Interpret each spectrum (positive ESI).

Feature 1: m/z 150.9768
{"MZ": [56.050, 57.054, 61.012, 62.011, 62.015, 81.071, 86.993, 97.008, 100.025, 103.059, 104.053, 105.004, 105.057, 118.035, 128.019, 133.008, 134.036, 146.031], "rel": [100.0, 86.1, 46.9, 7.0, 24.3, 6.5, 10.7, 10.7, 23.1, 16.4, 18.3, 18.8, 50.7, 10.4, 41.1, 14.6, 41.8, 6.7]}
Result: Formula: undetermined. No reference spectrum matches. Elutes at 1.1 min.

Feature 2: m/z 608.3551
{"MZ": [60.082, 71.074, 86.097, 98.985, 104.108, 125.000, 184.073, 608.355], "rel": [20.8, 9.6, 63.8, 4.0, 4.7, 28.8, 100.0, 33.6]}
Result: Tentative formulas, best first: C29H55NO10P+ (86% of fragment height); C34H51NNaO7+ (86% of fragment height). If right, neutral C29H54NO10P, [M+H]+. If C29H55NO10P+: peaks explained: 184.073 C5H15NO4P+, 125.000 C2H6O4P+, 104.108 C5H14NO+, 98.985 H4O4P+, 86.097 C5H12N+, 60.082 C3H10N+. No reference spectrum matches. Elutes at 10.6 min.

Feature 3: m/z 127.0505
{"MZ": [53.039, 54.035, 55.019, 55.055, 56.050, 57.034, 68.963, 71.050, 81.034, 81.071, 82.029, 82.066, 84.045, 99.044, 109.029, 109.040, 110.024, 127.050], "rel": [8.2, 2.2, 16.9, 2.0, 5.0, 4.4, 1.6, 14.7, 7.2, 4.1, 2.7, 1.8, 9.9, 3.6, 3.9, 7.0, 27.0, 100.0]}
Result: Tentatively Thymine, Cc1cnc(O)nc1O or a related isomer (C5H6N2O2, [M+H]+). Estimated probability 0.68. Elutes at 4.3 min.
Fragment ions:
  127.050 = precursor
  110.024 = C5H4NO2+ (loss of NH3)
  109.040 = C5H5N2O+ (loss of H2O)
  84.045 = C4H6NO+ (loss of HNCO)
  82.029 = C4H4NO+ (loss of CH3NO)
  71.050 = C4H7O+ (loss of CN2O)
  57.034 = C3H5O+ (loss of C2H2N2O)
  56.050 = C3H6N+ (loss of C2HNO2)
  55.055 = C4H7+ (loss of CN2O2)
  55.019 = C3H3O+ (loss of C2H4N2O)
  54.035 = C3H4N+ (loss of C2H3NO2)
  53.039 = C4H5+ (loss of CH2N2O2)
Ranked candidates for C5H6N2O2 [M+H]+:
  Thymine, Cc1cnc(O)nc1O: 0.44
  none of these: 0.56

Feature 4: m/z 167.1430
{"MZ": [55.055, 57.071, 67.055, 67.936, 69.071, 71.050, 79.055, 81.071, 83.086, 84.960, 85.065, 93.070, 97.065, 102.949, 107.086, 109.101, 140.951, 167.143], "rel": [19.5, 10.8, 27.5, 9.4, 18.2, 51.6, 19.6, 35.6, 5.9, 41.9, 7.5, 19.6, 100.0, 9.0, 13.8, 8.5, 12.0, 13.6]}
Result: C11H19O+; most likely C11H18O as [M+H]+. No structure assigned. Estimated probability 0.75. Elutes at 10.6 min.
Fragment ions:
  167.143 = precursor
  109.101 = C8H13+ (loss of C3H6O)
  107.086 = C8H11+ (loss of C3H8O)
  97.065 = C6H9O+ (loss of C5H10)
  93.070 = C7H9+ (loss of C4H10O)
  85.065 = C5H9O+ (loss of C6H10)
  83.086 = C6H11+ (loss of C5H8O)
  81.071 = C6H9+ (loss of C5H10O)
  79.055 = C6H7+ (loss of C5H12O)
  71.050 = C4H7O+ (loss of C7H12)
  69.071 = C5H9+ (loss of C6H10O)
  67.055 = C5H7+
  57.071 = C4H9+
  55.055 = C4H7+
Ranked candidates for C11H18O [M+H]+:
  undeca-3,5-dien-2-one, CCCCCC=CC=CC(C)=O: 0.13
  undeca-1,3,5-trien-1-ol, CCCCCC=CC=CC=CO: 0.07
  none of these: 0.80

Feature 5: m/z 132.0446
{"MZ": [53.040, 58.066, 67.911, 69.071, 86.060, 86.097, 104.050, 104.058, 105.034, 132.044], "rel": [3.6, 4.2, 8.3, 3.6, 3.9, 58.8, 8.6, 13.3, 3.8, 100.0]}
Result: C8H6NO+; most likely C8H5NO as [M+H]+. No structure assigned. Elutes at 5.5 min.

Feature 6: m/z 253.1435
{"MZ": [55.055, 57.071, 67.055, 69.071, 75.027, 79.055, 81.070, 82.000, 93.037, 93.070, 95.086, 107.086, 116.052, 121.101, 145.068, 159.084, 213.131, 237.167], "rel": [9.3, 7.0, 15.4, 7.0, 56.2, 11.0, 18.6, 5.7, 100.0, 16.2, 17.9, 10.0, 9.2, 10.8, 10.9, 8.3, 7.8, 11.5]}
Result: Ion formula probably C14H21O4+. The call may need more than this one scan. Much of the strong signal is not assigned to this ion. Elutes at 7.2 min.

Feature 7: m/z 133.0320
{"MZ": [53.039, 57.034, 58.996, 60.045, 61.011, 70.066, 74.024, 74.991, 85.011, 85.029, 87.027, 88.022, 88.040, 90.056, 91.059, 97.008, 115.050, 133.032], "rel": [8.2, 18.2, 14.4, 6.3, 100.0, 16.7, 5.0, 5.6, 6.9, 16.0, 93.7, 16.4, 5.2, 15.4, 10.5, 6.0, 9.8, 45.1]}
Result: Mass differences fit CH2O2 to 87.027, CH4S to 85.029. Fragments with one fitting formula: 85.029 C4H5O2+, 60.045 C2H6NO+, 57.034 C3H5O+, 53.039 C4H5+. Formula: undetermined. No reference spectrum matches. Elutes at 1.2 min.

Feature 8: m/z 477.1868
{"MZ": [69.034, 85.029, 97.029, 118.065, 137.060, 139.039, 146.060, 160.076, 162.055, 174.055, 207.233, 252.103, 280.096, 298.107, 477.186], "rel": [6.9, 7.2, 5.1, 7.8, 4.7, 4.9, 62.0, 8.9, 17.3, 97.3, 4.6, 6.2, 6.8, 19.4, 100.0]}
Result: Tentative formulas, best first: C23H29N2O9+ (92% of fragment height). If right, neutral C23H28N2O9, [M+H]+. If C23H29N2O9+: peaks explained: 252.103 C16H14NO2+, 174.055 C10H8NO2+, 162.055 C9H8NO2+, 160.076 C10H10NO+, 146.060 C9H8NO+, 139.039 C7H7O3+, 137.060 C8H9O2+, 118.065 C8H8N+, 97.029 C5H5O2+, 85.029 C4H5O2+, 69.034 C4H5O+. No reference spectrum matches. Elutes at 4.4 min.

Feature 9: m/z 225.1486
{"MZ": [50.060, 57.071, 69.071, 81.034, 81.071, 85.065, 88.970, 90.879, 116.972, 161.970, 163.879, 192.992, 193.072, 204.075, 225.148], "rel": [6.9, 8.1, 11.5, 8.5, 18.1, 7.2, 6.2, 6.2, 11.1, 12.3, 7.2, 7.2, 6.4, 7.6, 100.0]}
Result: Ion formula probably C13H21O3+. Elutes at 7.7 min.

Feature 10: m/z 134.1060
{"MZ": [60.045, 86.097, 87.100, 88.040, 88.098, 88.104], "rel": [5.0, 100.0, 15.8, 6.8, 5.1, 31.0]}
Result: Fragments with one fitting formula: 86.097 C5H12N+, 60.045 C2H6NO+. Possible markers: 86.097 (leucine or isoleucine immonium). Formula: undetermined. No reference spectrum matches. Elutes at 1.5 min.

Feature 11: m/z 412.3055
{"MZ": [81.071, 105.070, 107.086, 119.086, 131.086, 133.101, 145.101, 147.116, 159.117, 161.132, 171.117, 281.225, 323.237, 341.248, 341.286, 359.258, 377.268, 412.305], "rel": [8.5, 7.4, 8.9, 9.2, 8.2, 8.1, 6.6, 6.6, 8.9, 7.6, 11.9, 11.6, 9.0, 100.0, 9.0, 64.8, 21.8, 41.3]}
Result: [M+NH4]+ of C23H38O5; best candidate, uncertain: Norcholic acid, CC(CC(=O)O)C1CCC2C3C(O)CC4CC(O)CCC4(C)C3CC(O)C12C. Estimated probability 0.51. Elutes at 6.5 min.
Fragment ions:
  412.305 = precursor
  377.268 = C23H37O4+ (loss of H2O + NH3)
  359.258 = C23H35O3+ (loss of 2 H2O + NH3)
  341.248 = C23H33O2+ (loss of H9NO3)
  323.237 = C23H31O+ (loss of H11NO4)
  171.117 = C13H15+
  161.132 = C12H17+
  159.117 = C12H15+
  133.101 = C10H13+
  131.086 = C10H11+
  119.086 = C9H11+
  107.086 = C8H11+
  105.070 = C8H9+
  81.071 = C6H9+
Ranked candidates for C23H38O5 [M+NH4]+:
  Norcholic acid, CC(CC(=O)O)C1CCC2C3C(O)CC4CC(O)CCC4(C)C3CC(O)C12C: 0.51
  CC(CCC(=O)O)C1CCC2C1C(O)CC1C2C(O)CC2CC(O)CCC21C: 0.08
  CC(CCC(=O)O)C1CCC2C3C(O)CC4CC(O)CCC4C3CC(O)C12C: 0.05
  Noravicholic acid, CC(CC(=O)O)C1C(O)CC2C3C(O)CC4CC(O)CCC4(C)C3CCC21C: 0.04
  CC(CCC(=O)O)C1C(O)CC2C1CCC1C2C(O)CC2CC(O)CCC21C: 0.04
  none of these: 0.28

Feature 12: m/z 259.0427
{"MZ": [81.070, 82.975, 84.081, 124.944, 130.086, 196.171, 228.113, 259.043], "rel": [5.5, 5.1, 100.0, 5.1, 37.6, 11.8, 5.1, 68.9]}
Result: Formula: undetermined. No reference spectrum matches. Elutes at 4.5 min.

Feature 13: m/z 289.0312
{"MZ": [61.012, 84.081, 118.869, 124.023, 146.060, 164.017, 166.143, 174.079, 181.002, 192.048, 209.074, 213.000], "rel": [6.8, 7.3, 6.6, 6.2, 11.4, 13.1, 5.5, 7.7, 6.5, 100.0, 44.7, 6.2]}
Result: Tentative formulas, best first: C10H13N2O4S2+ (77% of fragment height). If right, neutral C10H12N2O4S2, [M+H]+. If C10H13N2O4S2+: peaks explained: 213.000 C4H9N2O4S2+, 209.074 C10H13N2OS+, 192.048 C10H10NOS+, 164.017 C8H6NOS+, 146.060 C9H8NO+, 84.081 C5H10N+, 61.012 C2H5S+. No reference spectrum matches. Elutes at 4.6 min.

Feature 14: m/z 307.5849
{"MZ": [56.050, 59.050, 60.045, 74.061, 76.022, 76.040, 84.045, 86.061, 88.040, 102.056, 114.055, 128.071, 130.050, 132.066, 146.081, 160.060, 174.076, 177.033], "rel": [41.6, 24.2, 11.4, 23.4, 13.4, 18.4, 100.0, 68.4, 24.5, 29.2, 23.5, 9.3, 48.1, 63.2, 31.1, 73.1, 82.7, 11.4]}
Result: Fragments with one fitting formula: 102.056 C4H8NO2+, 88.040 C3H6NO2+, 86.061 C4H8NO+, 84.045 C4H6NO+, 76.040 C2H6NO2+, 74.061 C3H8NO+, 60.045 C2H6NO+, 59.050 C3H7O+, 56.050 C3H6N+. Possible markers: 84.045 (glutamate or glutamine fragment). Formula: undetermined. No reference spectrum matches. Elutes at 1.4 min.

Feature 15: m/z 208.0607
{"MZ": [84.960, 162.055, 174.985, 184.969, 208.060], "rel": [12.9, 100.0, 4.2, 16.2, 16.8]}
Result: C10H10NO4+; most likely C10H9NO4 as [M+H]+. No structure assigned. Estimated probability 0.89. Elutes at 4.8 min.
Fragment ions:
  208.060 = precursor
  162.055 = C9H8NO2+ (loss of CH2O2)

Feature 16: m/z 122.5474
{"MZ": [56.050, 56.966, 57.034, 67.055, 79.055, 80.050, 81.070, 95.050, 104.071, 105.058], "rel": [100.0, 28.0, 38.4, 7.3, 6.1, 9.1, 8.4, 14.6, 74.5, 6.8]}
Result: Formula: undetermined. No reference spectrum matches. Elutes at 6.1 min.

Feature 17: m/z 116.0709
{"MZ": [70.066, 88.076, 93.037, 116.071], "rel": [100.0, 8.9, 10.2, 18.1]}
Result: [M+H]+ of C5H9NO2; best candidate, uncertain: Proline, O=C(O)C1CCCN1. Estimated probability 0.64. Elutes at 9.1 min.
Fragment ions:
  116.071 = precursor
  88.076 = C4H10NO+ (loss of CO)
  70.066 = C4H8N+ (loss of CH2O2)
Ranked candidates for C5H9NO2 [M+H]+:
  Proline, O=C(O)C1CCCN1: 0.64
  none of these: 0.36

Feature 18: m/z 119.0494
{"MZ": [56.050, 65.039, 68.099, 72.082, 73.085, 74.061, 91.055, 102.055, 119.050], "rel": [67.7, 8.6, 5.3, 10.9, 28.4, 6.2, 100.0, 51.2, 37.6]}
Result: Ion formula probably C8H7O+. Another ion of the same compound would help confirm this. Much of the strong signal is not assigned to this ion. Elutes at 1.3 min.

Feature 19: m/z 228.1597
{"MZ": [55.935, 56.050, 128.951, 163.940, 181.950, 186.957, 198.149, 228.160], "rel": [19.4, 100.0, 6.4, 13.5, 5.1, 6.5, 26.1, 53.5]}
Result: Ion formula probably C12H22NO3+. Another ion of the same compound would help confirm this. Estimated probability 0.79. Elutes at 5.1 min.
Fragment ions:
  228.160 = precursor
  198.149 = C11H20NO2+ (loss of CH2O)
  56.050 = C3H6N+

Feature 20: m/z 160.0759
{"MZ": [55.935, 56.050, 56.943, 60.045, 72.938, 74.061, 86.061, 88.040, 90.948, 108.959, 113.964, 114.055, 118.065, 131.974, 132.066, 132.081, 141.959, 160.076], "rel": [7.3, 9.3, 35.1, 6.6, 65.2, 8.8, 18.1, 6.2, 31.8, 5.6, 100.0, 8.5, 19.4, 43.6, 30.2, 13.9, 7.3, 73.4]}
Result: Ion formula probably C10H10NO+. The call may need more than this one scan. Much of the strong signal is not assigned to this ion. Elutes at 1.9 min.

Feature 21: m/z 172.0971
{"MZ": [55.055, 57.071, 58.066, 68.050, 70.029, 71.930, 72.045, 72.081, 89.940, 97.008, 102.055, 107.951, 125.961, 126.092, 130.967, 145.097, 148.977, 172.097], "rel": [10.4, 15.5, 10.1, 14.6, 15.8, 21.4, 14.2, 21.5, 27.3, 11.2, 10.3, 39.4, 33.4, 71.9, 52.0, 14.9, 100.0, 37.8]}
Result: Ion formula C8H14NO3+; adduct and structure open. Much of the strong signal is not assigned to this ion. Elutes at 4.9 min.

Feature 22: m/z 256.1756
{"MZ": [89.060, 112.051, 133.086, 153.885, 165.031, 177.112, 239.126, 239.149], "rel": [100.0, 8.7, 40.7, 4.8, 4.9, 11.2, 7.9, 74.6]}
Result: Likely pentaethylene glycol, OCCOCCOCCOCCOCCO (C10H22O6, [M+NH4]+). Estimated probability 0.90. Elutes at 4.6 min.
Fragment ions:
  239.149 = C10H23O6+ (loss of NH3)
  177.112 = C8H17O4+ (piece *CCOCCOCCOCCO)
  133.086 = C6H13O3+ (piece *CCOCCOCCO)
  89.060 = C4H9O2+ (piece *CCOCCO)
Ranked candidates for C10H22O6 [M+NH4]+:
  pentaethylene glycol, OCCOCCOCCOCCOCCO: 0.90
  none of these: 0.10

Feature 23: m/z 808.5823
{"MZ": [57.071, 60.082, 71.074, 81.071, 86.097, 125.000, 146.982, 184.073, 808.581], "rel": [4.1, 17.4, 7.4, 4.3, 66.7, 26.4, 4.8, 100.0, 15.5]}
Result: Ion formula probably C44H84NNaO8P+. Estimated probability 0.52. Elutes at 8.5 min.
Fragment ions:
  808.581 = precursor
  146.982 = C2H5NaO4P+
  86.097 = C5H12N+
  81.071 = C6H9+
  60.082 = C3H10N+
  57.071 = C4H9+

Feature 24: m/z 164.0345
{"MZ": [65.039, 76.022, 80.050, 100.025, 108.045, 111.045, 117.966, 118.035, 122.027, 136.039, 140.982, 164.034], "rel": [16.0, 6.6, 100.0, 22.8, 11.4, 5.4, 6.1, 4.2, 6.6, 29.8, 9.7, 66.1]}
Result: Ion formula C8H6NO3+; adduct and structure open. This scan alone may not settle the call. Estimated probability 0.94. Elutes at 4.8 min.
Fragment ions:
  164.034 = precursor
  136.039 = C7H6NO2+ (loss of CO)
  108.045 = C6H6NO+ (loss of C2O2)
  80.050 = C5H6N+ (loss of C3O3)
  65.039 = C5H5+ (loss of C3HNO3)
Ranked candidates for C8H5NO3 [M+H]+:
  O=c1[nH]c2ccccc2oc1=O: 0.12
  O=C1Oc2ccccc2C1=NO (in silico): 0.03
  none of these: 0.85

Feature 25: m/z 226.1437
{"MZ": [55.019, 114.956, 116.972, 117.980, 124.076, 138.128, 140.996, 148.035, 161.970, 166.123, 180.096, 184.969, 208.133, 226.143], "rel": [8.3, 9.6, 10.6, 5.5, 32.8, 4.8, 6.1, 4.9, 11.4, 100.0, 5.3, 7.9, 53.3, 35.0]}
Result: C12H20NO3+; most likely C12H19NO3 as [M+H]+. No structure assigned. Estimated probability 0.78. Elutes at 6.7 min.
Fragment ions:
  226.143 = precursor
  208.133 = C12H18NO2+ (loss of H2O)
  166.123 = C10H16NO+ (loss of C2H4O2)
  138.128 = C9H16N+ (loss of C3H4O3)
  124.076 = C7H10NO+
  55.019 = C3H3O+

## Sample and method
Organism: Mus musculus
Instrument: Q Exactive
Preparation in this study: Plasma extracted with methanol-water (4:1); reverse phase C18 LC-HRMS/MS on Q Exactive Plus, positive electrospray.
Sample metadata: method: C18 positive, Q Exactive Plus; treatment: prebiotic; health: healthy; material: blood plasma; strain: C57Bl/6j; extract: methanol-water (4:1)
Title: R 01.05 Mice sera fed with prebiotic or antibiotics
